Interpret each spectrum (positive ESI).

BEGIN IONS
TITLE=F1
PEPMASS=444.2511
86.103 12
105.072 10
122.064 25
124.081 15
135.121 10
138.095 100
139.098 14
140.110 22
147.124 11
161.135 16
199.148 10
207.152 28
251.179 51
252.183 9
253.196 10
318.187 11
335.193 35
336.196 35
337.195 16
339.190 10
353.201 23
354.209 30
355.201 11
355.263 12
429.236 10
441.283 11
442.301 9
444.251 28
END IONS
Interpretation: Not annotated. It comes off at 314 s.

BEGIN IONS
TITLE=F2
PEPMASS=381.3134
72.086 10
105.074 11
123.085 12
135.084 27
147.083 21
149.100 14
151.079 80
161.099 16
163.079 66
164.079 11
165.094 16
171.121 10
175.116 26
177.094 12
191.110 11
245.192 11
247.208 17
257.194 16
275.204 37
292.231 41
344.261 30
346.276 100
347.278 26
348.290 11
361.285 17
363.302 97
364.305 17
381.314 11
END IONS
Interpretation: Best ion formula, uncertain: C22H41N2O3+. This scan alone may not settle the call. Much of the strong signal is not assigned to this ion. It comes off at 317 s.

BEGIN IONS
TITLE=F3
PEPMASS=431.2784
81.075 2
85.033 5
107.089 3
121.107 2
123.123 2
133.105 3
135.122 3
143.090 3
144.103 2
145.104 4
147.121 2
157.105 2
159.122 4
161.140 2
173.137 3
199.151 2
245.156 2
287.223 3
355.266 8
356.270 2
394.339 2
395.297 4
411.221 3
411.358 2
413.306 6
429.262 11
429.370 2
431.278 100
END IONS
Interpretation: The ion is C24H40NaO5+. It comes off at 323 s.

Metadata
Source: Mus musculus
Mass spectrometer: impact
Study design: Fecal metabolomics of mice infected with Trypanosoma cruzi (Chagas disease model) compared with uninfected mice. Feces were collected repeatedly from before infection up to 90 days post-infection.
This injection: treatment: Trypanosoma cruzi infection (CL+Luc); extract: 50% methanol; material: feces; infection phase: pre; latitude and longitude as deposited: 32.84 N, 117.26 W; health: Chagas disease (infected); method: LC-MS C18 positive ESI, maXis Impact; time: day 0 post-infection
